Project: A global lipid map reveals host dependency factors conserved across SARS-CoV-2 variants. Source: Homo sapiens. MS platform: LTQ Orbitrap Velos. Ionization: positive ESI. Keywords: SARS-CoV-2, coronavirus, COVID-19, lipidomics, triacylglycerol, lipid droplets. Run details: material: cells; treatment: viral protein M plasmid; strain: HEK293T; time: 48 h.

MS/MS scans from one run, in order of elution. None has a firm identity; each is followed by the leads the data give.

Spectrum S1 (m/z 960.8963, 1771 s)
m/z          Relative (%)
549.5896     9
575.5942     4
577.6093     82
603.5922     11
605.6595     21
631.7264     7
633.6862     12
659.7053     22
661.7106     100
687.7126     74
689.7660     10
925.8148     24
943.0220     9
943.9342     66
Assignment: Tentative composition C61H118NO6+.

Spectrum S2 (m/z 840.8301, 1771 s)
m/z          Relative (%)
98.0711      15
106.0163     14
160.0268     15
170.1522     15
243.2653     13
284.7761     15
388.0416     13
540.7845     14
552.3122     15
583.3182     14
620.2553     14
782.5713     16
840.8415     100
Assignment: Tentative composition C53H108NO5+. What was isolated is the M+2 isotope of that ion.

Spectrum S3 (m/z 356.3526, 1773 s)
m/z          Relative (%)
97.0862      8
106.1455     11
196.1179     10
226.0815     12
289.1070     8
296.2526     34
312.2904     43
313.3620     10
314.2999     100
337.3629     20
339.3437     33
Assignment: Composition C22H46NO2+; not identified further. Much of the strong signal is not assigned to this ion.

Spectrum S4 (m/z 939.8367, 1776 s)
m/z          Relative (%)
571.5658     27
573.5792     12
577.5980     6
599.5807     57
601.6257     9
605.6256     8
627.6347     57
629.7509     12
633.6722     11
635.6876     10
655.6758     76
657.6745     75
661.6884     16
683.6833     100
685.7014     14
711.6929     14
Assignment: Tentative composition C61H111O6+. This scan alone may not settle the call.

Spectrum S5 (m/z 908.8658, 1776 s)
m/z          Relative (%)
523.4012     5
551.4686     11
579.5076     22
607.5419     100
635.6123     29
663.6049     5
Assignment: Tentative composition C57H114NO6+. Much of the strong signal is not assigned to this ion.

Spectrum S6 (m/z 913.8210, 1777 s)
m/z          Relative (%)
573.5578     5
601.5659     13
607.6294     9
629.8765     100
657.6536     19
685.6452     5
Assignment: Composition C57H110NaO6+; not identified further. This scan alone may not settle the call. Much of the strong signal is not assigned to this ion.

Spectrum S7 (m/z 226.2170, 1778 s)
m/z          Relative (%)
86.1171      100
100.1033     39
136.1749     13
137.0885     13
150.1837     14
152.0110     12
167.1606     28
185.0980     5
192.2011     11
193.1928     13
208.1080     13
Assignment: Tentative composition C14H28NO+. This scan alone may not settle the call. Much of the strong signal is not assigned to this ion.

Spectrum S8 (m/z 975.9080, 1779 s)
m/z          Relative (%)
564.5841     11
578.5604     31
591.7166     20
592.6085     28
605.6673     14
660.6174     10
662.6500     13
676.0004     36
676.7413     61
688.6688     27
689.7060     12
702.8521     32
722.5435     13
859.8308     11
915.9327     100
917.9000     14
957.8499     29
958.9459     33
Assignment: Tentative composition C61H119N2O6+. This ion alone may not settle the call.

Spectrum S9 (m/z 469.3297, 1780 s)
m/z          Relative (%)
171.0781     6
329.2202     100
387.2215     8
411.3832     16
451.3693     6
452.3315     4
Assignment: Tentative composition C28H46NaO4+. This scan alone may not settle the call. Much of the strong signal is not assigned to this ion.

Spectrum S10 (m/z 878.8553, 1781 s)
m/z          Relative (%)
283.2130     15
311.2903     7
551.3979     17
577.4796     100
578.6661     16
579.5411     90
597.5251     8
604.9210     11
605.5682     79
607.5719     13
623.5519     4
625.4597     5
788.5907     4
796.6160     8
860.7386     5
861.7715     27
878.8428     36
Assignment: Tentative composition C56H112NO5+. Much of the strong signal is not assigned to this ion.

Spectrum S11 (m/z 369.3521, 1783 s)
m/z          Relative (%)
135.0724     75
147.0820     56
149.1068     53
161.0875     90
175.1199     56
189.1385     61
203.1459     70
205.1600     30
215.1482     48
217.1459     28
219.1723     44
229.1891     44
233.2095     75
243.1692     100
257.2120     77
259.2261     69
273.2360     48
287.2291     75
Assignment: Composition C27H45+; not identified further. This scan alone may not settle the call. Much of the strong signal is not assigned to this ion.

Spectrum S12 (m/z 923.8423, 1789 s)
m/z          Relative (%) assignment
563.6337     14
585.6160     34
591.5750     10           C39H75O3+
613.6270     30
619.6774     51           C43H87O+
641.6926     100
645.7104     10
647.7207     7
667.7061     28
669.8029     11
Assignment: Tentative composition C59H112NaO5+. This ion alone may not settle the call. (p = 0.71)

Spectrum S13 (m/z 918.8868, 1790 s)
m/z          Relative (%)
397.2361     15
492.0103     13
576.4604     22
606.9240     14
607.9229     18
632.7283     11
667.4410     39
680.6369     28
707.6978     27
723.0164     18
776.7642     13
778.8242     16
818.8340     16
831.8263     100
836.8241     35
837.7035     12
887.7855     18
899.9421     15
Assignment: Tentative composition C59H116NO5+. This scan alone may not settle the call.

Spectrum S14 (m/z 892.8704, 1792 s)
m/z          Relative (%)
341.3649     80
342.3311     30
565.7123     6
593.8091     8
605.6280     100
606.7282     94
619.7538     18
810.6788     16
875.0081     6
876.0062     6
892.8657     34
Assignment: Tentative composition C57H114NO5+. This scan alone may not settle the call.

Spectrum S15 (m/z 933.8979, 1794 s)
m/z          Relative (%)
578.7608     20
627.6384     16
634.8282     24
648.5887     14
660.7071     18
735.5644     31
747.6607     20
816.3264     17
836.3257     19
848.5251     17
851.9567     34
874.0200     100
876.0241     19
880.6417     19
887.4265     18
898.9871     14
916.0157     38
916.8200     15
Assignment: Tentative composition C59H117N2O5+. This ion alone may not settle the call.
